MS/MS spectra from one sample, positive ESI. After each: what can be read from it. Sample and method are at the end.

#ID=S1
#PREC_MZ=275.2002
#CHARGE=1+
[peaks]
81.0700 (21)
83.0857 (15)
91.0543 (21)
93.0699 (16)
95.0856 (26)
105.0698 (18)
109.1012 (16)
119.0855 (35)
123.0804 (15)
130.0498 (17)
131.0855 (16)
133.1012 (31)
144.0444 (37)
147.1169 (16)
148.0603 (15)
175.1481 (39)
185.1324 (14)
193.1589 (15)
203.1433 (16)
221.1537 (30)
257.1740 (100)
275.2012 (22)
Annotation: Ion formula C18H27O2+; adduct and structure open. Confidence 0.96. It comes off at 4.0 min.
Assigned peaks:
  81.0700 C6H9+
  83.0857 C6H11+
  91.0543 C7H7+
  93.0699 C7H9+
  95.0856 C7H11+
  105.0698 C8H9+
  109.1012 C8H13+
  119.0855 C9H11+
  123.0804 C8H11O+
  131.0855 C10H11+
  133.1012 C10H13+
  147.1169 C11H15+
  175.1481 C13H19+
  185.1324 C14H17+ (loss of C4H10O2)
  193.1589 C13H21O+ (loss of C5H6O)
  203.1433 C14H19O+ (loss of C4H8O)
  221.1537 C14H21O2+ (loss of C4H6)
  275.2012 C18H27O2+ precursor

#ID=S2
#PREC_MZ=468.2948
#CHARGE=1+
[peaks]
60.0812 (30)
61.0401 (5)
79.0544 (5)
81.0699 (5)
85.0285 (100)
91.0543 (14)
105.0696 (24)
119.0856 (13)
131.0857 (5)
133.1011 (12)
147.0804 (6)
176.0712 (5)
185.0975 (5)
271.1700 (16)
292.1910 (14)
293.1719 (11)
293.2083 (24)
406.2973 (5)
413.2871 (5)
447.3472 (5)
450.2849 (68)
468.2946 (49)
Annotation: Ion C25H42NO7+, likely [M+H]+ of C25H41NO7; structure open. Class: Fatty Acyls. Confidence 0.88. It comes off at 3.9 min.
Assigned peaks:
  60.0812 C3H10N+
  79.0544 C6H7+
  81.0699 C6H9+
  85.0285 C4H5O2+
  91.0543 C7H7+
  105.0696 C8H9+
  119.0856 C9H11+
  131.0857 C10H11+
  133.1011 C10H13+
  147.0804 C10H11O+
  176.0712 C10H10NO2+
  292.1910 C17H26NO3+
  450.2849 C25H40NO6+ (loss of H2O)
  468.2946 C25H42NO7+ precursor

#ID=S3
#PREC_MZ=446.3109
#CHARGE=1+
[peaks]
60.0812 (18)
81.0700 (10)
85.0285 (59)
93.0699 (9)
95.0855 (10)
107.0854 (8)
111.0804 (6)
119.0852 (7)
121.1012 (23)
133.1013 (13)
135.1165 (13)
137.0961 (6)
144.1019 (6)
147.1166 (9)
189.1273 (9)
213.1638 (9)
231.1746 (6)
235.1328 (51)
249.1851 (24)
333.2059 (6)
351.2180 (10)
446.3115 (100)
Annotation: A weak lead: CAR 16:1;O3, C23H43NO7, [M+H]+. Confidence 0.84. It comes off at 3.9 min.
Assigned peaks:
  60.0812 C3H10N+
  81.0700 C6H9+
  85.0285 C4H5O2+
  93.0699 C7H9+
  95.0855 C7H11+
  107.0854 C8H11+
  111.0804 C7H11O+
  119.0852 C9H11+
  121.1012 C9H13+
  133.1013 C10H13+
  135.1165 C10H15+
  137.0961 C9H13O+
  144.1019 C7H14NO2+
  147.1166 C11H15+
  189.1273 C13H17O+
  213.1638 C16H21+
  231.1746 C16H23O+
  235.1328 C14H19O3+
  333.2059 C20H29O4+
  351.2180 C20H31O5+ (loss of C3H13NO2)
  446.3115 C23H44NO7+ precursor

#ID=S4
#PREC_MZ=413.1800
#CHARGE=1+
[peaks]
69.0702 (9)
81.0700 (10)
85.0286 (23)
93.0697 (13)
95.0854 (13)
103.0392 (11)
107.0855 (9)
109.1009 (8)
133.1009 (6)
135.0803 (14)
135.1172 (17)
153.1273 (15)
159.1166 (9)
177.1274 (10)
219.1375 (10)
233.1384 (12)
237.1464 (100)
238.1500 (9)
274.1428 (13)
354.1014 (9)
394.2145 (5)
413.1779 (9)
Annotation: Tentative composition C18H30NaO9+. Another ion of the same compound would help confirm this. Confidence 0.62. It comes off at 3.9 min.
Assigned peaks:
  69.0702 C5H9+
  81.0700 C6H9+
  85.0286 C4H5O2+
  93.0697 C7H9+
  95.0854 C7H11+
  103.0392 C4H7O3+
  107.0855 C8H11+
  109.1009 C8H13+
  133.1009 C10H13+
  135.0803 C9H11O+
  135.1172 C10H15+
  153.1273 C10H17O+
  159.1166 C12H15+
  177.1274 C12H17O+
  219.1375 C14H19O2+
  233.1384 C11H21O5+
  237.1464 C12H22NaO3+
  413.1779 C18H30NaO9+ precursor

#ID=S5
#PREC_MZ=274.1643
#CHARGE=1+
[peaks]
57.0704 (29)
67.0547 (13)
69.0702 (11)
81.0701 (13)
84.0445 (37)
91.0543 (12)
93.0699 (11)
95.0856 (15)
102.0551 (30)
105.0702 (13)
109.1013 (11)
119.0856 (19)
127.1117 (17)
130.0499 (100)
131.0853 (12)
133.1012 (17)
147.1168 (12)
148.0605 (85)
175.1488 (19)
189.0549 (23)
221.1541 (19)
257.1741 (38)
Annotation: Likely Glu-C8:0, CCCCCCCC(=O)NC(CCC(=O)O)C(=O)O (C13H23NO5, [M+H]+). Class: Carboxylic acids and derivatives. Confidence 0.77. It comes off at 4.0 min.
Assigned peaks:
  57.0704 C4H9+ (piece *CCCC)
  67.0547 C5H7+
  69.0702 C5H9+
  81.0701 C6H9+
  84.0445 C4H6NO+
  91.0543 C7H7+
  93.0699 C7H9+
  95.0856 C7H11+
  102.0551 C4H8NO2+
  105.0702 C8H9+
  109.1013 C8H13+
  119.0856 C9H11+
  127.1117 C8H15O+ (piece *C(=O)CCCCCCC)
  130.0499 C5H8NO3+
  131.0853 C10H11+
  133.1012 C10H13+
  147.1168 C11H15+
  148.0605 C5H10NO4+ (piece *NC(CCC(=O)O)C(=O)O)
Structure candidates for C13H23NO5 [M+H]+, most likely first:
  Glu-C8:0, CCCCCCCC(=O)NC(CCC(=O)O)C(=O)O 0.77
  something else 0.23

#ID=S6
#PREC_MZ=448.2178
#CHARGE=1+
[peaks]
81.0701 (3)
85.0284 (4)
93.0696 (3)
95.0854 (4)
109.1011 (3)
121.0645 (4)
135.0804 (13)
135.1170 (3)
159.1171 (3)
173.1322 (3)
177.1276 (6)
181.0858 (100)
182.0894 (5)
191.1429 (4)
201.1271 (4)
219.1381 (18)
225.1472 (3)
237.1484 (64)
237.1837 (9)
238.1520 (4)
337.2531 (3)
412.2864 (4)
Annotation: Tentative composition C20H34NO10+. Confidence 0.54. It comes off at 4.0 min.
Assigned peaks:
  85.0284 C4H5O2+
  95.0854 C7H11+
  135.0804 C9H11O+
  177.1276 C12H17O+
  181.0858 C10H13O3+
  191.1429 C13H19O+
  219.1381 C14H19O2+
  237.1484 C14H21O3+
  237.1837 C15H25O2+

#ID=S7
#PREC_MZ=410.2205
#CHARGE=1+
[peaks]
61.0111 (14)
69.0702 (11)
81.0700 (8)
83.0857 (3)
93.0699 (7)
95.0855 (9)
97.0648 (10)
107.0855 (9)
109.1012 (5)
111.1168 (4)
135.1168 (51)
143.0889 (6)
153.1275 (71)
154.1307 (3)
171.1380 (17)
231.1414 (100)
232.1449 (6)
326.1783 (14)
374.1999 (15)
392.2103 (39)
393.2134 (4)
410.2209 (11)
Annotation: Ion C18H36NO7S+, likely [M+H]+ of C18H35NO7S; structure open. Confidence 0.77. It comes off at 4.0 min.
Assigned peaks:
  61.0111 C2H5S+
  69.0702 C5H9+
  81.0700 C6H9+
  93.0699 C7H9+
  95.0855 C7H11+
  97.0648 C6H9O+
  107.0855 C8H11+
  109.1012 C8H13+
  111.1168 C8H15+
  135.1168 C10H15+
  143.0889 C8H15S+
  153.1275 C10H17O+
  171.1380 C10H19O2+
  231.1414 C12H23O2S+
  326.1783 C17H28NO3S+ (loss of CH8O4)
  374.1999 C18H32NO5S+ (loss of 2 H2O)
  392.2103 C18H34NO6S+ (loss of H2O)
  410.2209 C18H36NO7S+ precursor

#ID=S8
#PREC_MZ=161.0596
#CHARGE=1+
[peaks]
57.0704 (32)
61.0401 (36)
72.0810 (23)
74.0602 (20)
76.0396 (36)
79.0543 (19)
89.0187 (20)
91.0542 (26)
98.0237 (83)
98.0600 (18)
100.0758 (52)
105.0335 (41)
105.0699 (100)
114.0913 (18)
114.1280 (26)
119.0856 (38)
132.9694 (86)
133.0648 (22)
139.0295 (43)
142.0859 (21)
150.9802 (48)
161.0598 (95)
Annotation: Tentative composition C10H9O2+. Some main peaks are unassigned, so the spectrum may be mixed. It comes off at 3.9 min.

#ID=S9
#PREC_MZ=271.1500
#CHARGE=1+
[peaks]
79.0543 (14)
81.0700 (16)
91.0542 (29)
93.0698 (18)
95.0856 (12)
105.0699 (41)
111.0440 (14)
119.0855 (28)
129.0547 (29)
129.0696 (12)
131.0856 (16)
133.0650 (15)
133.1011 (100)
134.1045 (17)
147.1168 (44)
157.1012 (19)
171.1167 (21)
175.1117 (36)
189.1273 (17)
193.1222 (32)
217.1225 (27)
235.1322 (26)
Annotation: By mass alone: 171.1167 C13H15+, 157.1012 C12H13+, 147.1168 C11H15+, 133.1011 C10H13+, 131.0856 C10H11+, 129.0696 C10H9+, 119.0855 C9H11+, 105.0699 C8H9+, 95.0856 C7H11+, 93.0698 C7H9+, 91.0542 C7H7+, 81.0700 C6H9+, 79.0543 C6H7+. It comes off at 3.9 min.

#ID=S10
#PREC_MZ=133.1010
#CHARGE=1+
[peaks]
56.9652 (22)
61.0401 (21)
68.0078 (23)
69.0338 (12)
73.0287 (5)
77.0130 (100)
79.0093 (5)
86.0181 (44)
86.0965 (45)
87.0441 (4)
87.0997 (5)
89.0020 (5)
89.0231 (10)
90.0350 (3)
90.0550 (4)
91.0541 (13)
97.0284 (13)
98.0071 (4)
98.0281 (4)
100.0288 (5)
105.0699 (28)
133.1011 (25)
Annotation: Losses from the precursor: C2H4 to 105.0699, C3H6 to 91.0541. By mass alone: 105.0699 C8H9+, 91.0541 C7H7+. It comes off at 4.0 min.

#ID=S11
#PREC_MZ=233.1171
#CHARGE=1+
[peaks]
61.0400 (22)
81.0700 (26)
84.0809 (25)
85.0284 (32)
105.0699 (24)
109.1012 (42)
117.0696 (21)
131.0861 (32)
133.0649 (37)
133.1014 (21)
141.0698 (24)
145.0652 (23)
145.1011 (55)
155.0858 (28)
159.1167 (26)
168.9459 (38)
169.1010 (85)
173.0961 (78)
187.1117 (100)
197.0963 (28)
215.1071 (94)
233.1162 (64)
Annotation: Losses from the precursor: H2O to 215.1071, CH2O2 to 187.1117, C2H4O2 to 173.0961, CH2O2 + H2O to 169.1010. By mass alone: 169.1010 C13H13+, 159.1167 C12H15+, 155.0858 C12H11+, 145.1011 C11H13+, 141.0698 C11H9+, 133.1014 C10H13+, 131.0861 C10H11+, 117.0696 C9H9+, 109.1012 C8H13+, 105.0699 C8H9+, 85.0284 C4H5O2+, 84.0809 C5H10N+, 81.0700 C6H9+. It comes off at 4.0 min.

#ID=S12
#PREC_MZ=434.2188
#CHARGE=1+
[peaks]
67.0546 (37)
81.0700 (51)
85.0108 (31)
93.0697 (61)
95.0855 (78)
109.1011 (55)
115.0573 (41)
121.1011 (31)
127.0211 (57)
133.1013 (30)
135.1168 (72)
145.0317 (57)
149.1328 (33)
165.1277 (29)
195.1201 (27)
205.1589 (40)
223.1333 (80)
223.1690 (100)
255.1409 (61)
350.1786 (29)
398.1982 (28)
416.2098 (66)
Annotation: Losses from the precursor: H2O to 416.2098, 2 H2O to 398.1982. By mass alone: 165.1277 C11H17O+, 149.1328 C11H17+, 135.1168 C10H15+, 133.1013 C10H13+, 121.1011 C9H13+, 109.1011 C8H13+, 95.0855 C7H11+, 93.0697 C7H9+, 81.0700 C6H9+, 67.0546 C5H7+. Candidate ion formulas, none certain: C20H36NO7S+ 0.18. It comes off at 4.0 min.

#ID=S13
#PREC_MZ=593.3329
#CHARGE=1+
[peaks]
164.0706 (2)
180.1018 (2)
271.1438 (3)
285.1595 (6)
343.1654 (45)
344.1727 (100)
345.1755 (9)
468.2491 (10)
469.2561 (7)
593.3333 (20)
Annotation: Ion C33H45N4O6+, likely [M+H]+ of C33H44N4O6; structure open. Class: Tetrapyrroles and derivatives. Confidence 0.74. It comes off at 3.9 min.
Assigned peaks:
  285.1595 C17H21N2O2+
  343.1654 C19H23N2O4+
  344.1727 C19H24N2O4+•
  468.2491 C26H34N3O5+
  593.3333 C33H45N4O6+ precursor
Structure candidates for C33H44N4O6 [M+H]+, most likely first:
  CCC1=C(C)C(Cc2[nH]c(C=C3N=C(CC4NC(=O)C(C)C4CC)C(C)=C3CCC(=O)O)c(CCC(=O)O)c2C)NC1=O (in silico) 0.16
  something else 0.84

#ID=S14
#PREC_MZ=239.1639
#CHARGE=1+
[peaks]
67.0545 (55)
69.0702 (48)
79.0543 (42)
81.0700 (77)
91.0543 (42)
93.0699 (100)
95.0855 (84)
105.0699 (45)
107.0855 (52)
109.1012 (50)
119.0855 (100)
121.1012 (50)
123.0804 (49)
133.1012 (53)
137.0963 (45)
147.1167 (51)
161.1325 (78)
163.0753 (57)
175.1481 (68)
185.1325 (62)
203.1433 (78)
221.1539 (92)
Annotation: Losses from the precursor: H2O to 221.1539, 2 H2O to 203.1433, 3 H2O to 185.1325, CH2O2 + H2O to 175.1481. By mass alone: 161.1325 C12H17+, 147.1167 C11H15+, 137.0963 C9H13O+, 133.1012 C10H13+, 123.0804 C8H11O+, 121.1012 C9H13+, 119.0855 C9H11+, 109.1012 C8H13+, 107.0855 C8H11+, 105.0699 C8H9+, 95.0855 C7H11+, 93.0699 C7H9+, 91.0543 C7H7+, 81.0700 C6H9+, 79.0543 C6H7+, 69.0702 C5H9+, 67.0545 C5H7+. It comes off at 4.0 min.

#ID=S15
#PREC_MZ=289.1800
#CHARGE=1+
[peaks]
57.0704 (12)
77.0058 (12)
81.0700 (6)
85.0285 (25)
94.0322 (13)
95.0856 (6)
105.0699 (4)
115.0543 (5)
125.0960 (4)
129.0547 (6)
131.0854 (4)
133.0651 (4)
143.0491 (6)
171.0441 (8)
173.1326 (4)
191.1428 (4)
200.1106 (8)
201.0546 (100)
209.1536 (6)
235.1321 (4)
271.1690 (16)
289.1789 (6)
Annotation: Ion formula C18H25O3+; adduct and structure open. Some main peaks are unassigned, so the spectrum may be mixed. It comes off at 3.9 min.

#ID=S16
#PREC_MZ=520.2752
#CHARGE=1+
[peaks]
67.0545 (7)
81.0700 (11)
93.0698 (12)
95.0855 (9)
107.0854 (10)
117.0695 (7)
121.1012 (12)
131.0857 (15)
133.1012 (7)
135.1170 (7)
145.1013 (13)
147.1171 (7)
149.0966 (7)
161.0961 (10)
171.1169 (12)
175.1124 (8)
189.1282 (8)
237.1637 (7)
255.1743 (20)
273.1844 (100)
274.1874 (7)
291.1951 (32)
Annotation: Candidate ion formulas, none certain: C24H42NO11+ 0.87. If right, neutral C24H38O11, [M+NH4]+. Assuming C24H42NO11+: fragments: 291.1951 C18H27O3+, 273.1844 C18H25O2+, 255.1743 C18H23O+, 237.1637 C18H21+, 189.1282 C13H17O+, 175.1124 C12H15O+, 171.1169 C13H15+, 161.0961 C11H13O+, 149.0966 C10H13O+, 147.1171 C11H15+, 145.1013 C11H13+, 135.1170 C10H15+, 133.1012 C10H13+, 131.0857 C10H11+, 121.1012 C9H13+, 117.0695 C9H9+, 107.0854 C8H11+, 95.0855 C7H11+, 93.0698 C7H9+, 81.0700 C6H9+, 67.0545 C5H7+. It comes off at 4.0 min.

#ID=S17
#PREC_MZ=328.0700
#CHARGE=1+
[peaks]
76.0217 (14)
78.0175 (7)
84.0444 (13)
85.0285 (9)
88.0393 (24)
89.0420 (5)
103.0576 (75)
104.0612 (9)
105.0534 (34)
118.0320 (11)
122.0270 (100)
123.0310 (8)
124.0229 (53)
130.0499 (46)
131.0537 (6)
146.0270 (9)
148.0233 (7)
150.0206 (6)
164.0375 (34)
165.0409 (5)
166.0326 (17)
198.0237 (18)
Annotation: By mass alone: 130.0499 C5H8NO3+, 88.0393 C3H6NO2+, 85.0285 C4H5O2+, 84.0444 C4H6NO+. It comes off at 3.8 min.

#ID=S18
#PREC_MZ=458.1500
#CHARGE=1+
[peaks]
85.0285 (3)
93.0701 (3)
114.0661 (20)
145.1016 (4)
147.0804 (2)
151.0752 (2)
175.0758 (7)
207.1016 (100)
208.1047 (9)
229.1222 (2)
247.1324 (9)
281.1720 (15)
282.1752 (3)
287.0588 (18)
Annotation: Ion C20H28NO9S+, likely [M+NH4]+ of C20H24O9S; structure open. Confidence 0.77. It comes off at 4.0 min.
Assigned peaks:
  175.0758 C11H11O2+
  207.1016 C12H15O3+
  247.1324 C15H19O3+
  287.0588 C12H15O6S+

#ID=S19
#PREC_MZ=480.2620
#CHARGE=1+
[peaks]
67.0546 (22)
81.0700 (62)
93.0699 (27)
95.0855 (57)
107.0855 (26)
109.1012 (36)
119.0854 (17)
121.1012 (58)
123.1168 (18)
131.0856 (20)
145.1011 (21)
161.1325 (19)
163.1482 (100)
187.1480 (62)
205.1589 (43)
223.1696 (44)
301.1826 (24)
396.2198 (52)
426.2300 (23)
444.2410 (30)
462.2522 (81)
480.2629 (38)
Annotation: Losses from the precursor: H2O to 462.2522, 2 H2O to 444.2410, 3 H2O to 426.2300. By mass alone: 163.1482 C12H19+, 161.1325 C12H17+, 145.1011 C11H13+, 131.0856 C10H11+, 123.1168 C9H15+, 121.1012 C9H13+, 119.0854 C9H11+, 109.1012 C8H13+, 107.0855 C8H11+, 95.0855 C7H11+, 93.0699 C7H9+, 81.0700 C6H9+, 67.0546 C5H7+. Candidate ion formulas, none certain: C22H42NO8S+ 0.49. It comes off at 3.8 min.

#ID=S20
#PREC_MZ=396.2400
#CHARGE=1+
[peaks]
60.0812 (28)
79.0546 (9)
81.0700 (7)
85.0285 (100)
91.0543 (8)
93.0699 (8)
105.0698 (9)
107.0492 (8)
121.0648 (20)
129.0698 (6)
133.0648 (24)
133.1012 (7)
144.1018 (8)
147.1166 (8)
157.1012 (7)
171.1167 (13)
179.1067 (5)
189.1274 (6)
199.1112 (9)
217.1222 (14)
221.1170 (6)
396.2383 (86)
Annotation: A weak lead: CAR 14:4;O2, C21H33NO6, [M+H]+. Confidence 0.59. It comes off at 3.9 min.
Assigned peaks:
  60.0812 C3H10N+
  79.0546 C6H7+
  81.0700 C6H9+
  85.0285 C4H5O2+
  91.0543 C7H7+
  93.0699 C7H9+
  105.0698 C8H9+
  107.0492 C7H7O+
  121.0648 C8H9O+
  129.0698 C10H9+
  133.0648 C9H9O+
  133.1012 C10H13+
  144.1018 C7H14NO2+
  147.1166 C11H15+
  157.1012 C12H13+
  171.1167 C13H15+
  179.1067 C11H15O2+
  189.1274 C13H17O+
  199.1112 C14H15O+
  217.1222 C14H17O2+
  221.1170 C13H17O3+
  396.2383 C21H34NO6+ precursor

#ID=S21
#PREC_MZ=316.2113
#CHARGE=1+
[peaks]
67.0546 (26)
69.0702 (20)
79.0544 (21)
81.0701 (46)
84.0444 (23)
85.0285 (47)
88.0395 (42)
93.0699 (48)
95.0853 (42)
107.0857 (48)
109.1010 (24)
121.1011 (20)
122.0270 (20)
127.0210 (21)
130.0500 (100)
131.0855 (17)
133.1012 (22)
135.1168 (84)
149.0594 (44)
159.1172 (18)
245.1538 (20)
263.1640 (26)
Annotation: Tentative composition C16H30NO5+. Confidence 0.78. It comes off at 4.0 min.
Assigned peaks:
  67.0546 C5H7+
  69.0702 C5H9+
  79.0544 C6H7+
  81.0701 C6H9+
  85.0285 C4H5O2+
  93.0699 C7H9+
  95.0853 C7H11+
  107.0857 C8H11+
  109.1010 C8H13+
  121.1011 C9H13+
  131.0855 C10H11+
  133.1012 C10H13+
  135.1168 C10H15+
  149.0594 C9H9O2+
  159.1172 C12H15+
  245.1538 C16H21O2+ (loss of H9NO3)
  263.1640 C16H23O3+ (loss of 2 H2O + NH3)

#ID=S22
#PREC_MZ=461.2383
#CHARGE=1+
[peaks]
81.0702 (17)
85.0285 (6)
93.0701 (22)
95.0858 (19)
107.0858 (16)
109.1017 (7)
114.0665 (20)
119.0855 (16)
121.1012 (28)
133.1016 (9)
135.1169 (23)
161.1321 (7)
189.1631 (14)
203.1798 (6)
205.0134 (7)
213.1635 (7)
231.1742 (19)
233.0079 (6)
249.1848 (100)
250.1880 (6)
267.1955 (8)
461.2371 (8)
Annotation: Tentative composition C22H37O10+. Confidence 0.82. It comes off at 4.0 min.
Assigned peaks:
  81.0702 C6H9+
  85.0285 C4H5O2+
  93.0701 C7H9+
  95.0858 C7H11+
  107.0858 C8H11+
  109.1017 C8H13+
  119.0855 C9H11+
  121.1012 C9H13+
  133.1016 C10H13+
  135.1169 C10H15+
  161.1321 C12H17+
  189.1631 C14H21+
  203.1798 C15H23+
  213.1635 C16H21+
  231.1742 C16H23O+
  249.1848 C16H25O2+
  267.1955 C16H27O3+
  461.2371 C22H37O10+ precursor

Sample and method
Species: Homo sapiens
MS platform: Q Exactive
Preparation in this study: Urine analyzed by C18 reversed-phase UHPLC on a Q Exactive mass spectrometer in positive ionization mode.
Method: C18 RP-UHPLC positive mode, Q Exactive
Material: urine
Clinical group: type 1 diabetes
Study: SEED Grants - - Urine
